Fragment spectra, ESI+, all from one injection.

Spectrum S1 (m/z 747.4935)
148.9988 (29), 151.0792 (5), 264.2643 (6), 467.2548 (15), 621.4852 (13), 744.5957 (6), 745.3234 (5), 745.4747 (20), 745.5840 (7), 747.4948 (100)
Ion formula probably C41H73NaO8P+. Observed at 13.3 min.

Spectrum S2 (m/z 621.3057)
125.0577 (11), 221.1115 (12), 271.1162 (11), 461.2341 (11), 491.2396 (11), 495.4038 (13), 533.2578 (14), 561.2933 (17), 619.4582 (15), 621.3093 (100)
Ion formula probably C37H41N4O5+. A better scan would help confirm this. Observed at 13.3 min.

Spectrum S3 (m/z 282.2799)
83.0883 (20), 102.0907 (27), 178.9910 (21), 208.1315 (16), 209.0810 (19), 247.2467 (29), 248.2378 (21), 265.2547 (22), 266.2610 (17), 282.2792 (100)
Ion formula probably C18H36NO+. Observed at 13.3 min.

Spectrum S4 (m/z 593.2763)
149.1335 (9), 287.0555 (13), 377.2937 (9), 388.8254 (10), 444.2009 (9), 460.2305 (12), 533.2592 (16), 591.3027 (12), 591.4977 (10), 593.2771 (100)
Ion formula probably C35H37N4O5+. A better scan would help confirm this. Observed at 13.3 min.

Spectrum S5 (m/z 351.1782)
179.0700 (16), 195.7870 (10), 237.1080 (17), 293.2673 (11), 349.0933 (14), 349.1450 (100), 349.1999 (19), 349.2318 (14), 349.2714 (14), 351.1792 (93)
Ion formula probably C17H28NaO6+. A better scan would help confirm this. Observed at 13.4 min.

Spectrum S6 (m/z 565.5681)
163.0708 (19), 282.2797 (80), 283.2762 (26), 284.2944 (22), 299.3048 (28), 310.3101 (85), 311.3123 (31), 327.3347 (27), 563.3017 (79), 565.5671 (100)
Ion C36H73N2O2+, likely [M+H]+ of C36H72N2O2; structure open. Observed at 13.4 min.

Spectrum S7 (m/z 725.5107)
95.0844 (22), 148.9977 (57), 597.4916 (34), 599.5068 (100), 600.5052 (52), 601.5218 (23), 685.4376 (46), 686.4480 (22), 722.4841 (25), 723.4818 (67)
Ion formula probably C41H74O8P+. A better scan would help confirm this. Observed at 13.4 min.

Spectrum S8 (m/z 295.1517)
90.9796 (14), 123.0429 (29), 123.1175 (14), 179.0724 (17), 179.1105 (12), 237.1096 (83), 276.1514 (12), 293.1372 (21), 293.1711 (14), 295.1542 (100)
Fragments with one fitting formula: 123.1175 C9H15+. Observed at 13.4 min.

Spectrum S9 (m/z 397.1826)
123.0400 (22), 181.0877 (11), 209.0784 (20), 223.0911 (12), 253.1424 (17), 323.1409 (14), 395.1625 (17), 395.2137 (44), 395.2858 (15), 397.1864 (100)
Unknown. Observed at 13.5 min.

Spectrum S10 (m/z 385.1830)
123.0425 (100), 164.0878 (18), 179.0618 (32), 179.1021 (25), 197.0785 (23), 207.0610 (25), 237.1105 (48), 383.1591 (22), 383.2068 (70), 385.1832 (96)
No annotation. Observed at 13.5 min.

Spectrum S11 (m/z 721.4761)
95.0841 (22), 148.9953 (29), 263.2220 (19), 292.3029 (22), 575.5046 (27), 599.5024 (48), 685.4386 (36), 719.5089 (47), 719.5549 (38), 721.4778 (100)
Ion formula probably C39H71NaO8P+. A better scan would help confirm this. Observed at 13.6 min.

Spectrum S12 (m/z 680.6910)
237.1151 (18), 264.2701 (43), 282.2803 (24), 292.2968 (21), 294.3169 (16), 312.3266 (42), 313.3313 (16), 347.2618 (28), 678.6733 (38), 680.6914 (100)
Ion formula probably C44H90NO3+. A better scan would help confirm this. Observed at 13.6 min.

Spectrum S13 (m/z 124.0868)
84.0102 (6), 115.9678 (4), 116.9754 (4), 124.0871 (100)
Ion formula probably C6H10N3+. Observed at 13.7 min.

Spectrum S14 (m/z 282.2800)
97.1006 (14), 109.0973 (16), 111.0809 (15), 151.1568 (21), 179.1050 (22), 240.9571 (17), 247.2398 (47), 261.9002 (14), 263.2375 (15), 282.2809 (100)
Ion formula probably C18H36NO+. Observed at 13.7 min.

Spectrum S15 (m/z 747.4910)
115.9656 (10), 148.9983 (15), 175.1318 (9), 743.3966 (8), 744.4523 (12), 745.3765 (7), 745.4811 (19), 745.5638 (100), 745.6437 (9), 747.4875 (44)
Ion formula probably C41H73NaO8P+. A better scan would help confirm this. Observed at 13.8 min.

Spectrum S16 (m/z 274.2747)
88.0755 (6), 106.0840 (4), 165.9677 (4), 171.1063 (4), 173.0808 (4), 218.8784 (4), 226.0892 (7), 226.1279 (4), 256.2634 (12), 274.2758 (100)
Composition C16H36NO2+; not identified further. Observed at 13.9 min.

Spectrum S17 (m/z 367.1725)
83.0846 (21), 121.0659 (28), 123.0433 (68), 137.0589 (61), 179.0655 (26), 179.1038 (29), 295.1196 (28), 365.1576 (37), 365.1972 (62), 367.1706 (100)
No confident match or formula. Observed at 14.0 min.

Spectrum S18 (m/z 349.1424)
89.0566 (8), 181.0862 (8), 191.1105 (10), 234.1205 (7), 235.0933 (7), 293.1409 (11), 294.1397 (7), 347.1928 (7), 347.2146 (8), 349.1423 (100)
Ion formula probably C20H22NaO4+. Another ion of the same compound would help confirm this. Observed at 14.2 min.

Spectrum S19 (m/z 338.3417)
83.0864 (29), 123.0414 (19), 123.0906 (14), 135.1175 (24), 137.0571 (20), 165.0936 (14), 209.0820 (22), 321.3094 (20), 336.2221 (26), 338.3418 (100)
Ion formula probably C22H44NO+. Observed at 14.3 min.

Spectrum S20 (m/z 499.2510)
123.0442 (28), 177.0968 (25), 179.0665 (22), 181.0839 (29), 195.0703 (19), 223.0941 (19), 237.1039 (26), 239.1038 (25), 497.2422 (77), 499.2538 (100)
Fragments with one fitting formula: 123.0442 C7H7O2+. Observed at 14.3 min.

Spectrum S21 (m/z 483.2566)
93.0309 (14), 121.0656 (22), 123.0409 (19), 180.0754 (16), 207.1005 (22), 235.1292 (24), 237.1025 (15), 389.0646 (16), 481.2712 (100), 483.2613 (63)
Unassigned. Observed at 14.4 min.

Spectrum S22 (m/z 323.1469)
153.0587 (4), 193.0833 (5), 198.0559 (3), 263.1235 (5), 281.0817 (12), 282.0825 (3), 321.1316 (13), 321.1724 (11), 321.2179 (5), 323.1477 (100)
Ion formula probably C15H24NaO6+. Observed at 14.4 min.

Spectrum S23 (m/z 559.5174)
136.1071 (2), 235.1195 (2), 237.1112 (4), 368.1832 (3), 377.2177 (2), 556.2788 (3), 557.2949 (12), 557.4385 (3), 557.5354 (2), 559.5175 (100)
Ion formula probably C34H68N2NaO2+. Another ion of the same compound would help confirm this. Observed at 14.4 min.

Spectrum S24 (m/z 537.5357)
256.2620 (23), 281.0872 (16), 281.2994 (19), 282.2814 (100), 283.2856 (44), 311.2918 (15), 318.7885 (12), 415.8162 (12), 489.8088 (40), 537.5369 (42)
Ion formula probably C34H69N2O2+. A better scan would help confirm this. Observed at 14.4 min.

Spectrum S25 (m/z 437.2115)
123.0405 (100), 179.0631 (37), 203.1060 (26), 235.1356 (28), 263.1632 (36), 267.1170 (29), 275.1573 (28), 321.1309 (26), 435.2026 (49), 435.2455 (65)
Neutral losses: C6H10O5 to 275.1573. Observed at 14.4 min.

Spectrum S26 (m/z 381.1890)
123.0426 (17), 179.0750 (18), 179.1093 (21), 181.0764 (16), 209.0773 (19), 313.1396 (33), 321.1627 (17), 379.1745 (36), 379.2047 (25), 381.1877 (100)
Not annotated. Observed at 14.5 min.

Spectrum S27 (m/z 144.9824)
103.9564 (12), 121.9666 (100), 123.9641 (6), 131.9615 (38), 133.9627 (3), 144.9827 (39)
Likely inorganic or metal-containing ion. A better scan would help confirm this. Observed at 14.6 min.

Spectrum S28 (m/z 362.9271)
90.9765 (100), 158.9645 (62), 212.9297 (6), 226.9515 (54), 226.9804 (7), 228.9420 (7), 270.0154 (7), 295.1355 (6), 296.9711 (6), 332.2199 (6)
Likely inorganic or metal-containing ion. Observed at 14.6 min.

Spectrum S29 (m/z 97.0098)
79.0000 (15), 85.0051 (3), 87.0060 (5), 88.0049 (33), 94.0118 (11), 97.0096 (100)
Composition C2H3F2O2+; not identified further. A better scan would help confirm this. Observed at 14.7 min.

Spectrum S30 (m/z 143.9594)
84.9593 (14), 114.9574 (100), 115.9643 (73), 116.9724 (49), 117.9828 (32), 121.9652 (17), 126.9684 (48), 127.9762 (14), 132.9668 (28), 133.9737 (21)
Likely inorganic or metal-containing ion. Observed at 14.7 min.

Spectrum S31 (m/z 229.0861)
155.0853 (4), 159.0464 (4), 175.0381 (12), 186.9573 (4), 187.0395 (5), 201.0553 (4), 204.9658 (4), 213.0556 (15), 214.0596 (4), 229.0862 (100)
Composition C14H13O3+; not identified further. Observed at 14.7 min.

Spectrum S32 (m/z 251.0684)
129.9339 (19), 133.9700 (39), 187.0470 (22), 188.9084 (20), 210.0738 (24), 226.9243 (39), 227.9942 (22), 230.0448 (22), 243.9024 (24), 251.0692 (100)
Composition C14H12NaO3+; not identified further. Another ion of the same compound would help confirm this. Much of the strong signal is not assigned to this ion. Observed at 14.9 min.

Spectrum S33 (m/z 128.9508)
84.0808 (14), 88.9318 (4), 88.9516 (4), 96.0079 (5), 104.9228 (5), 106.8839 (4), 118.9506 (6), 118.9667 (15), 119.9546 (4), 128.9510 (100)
Likely inorganic or metal-containing ion. Observed at 14.9 min.

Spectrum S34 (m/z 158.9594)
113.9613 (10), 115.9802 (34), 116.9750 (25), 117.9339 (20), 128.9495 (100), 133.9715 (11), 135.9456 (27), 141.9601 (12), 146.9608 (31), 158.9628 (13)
Likely inorganic or metal-containing ion. Observed at 15.0 min.

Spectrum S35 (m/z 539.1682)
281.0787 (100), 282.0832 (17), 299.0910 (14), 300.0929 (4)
Composition C30H28NaO8+; not identified further. A better scan would help confirm this. Observed at 15.0 min.
Fragment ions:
281.0787 C15H14NaO4+
299.0910 C17H15O5+

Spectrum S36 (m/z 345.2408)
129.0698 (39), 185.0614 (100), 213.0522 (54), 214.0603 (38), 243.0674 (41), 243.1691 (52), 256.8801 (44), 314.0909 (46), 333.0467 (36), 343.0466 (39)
Fragments with one fitting formula: 129.0698 C10H9+. Observed at 15.0 min.

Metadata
Source: Citrus sinensis
MS platform: maXis 4G
Preparation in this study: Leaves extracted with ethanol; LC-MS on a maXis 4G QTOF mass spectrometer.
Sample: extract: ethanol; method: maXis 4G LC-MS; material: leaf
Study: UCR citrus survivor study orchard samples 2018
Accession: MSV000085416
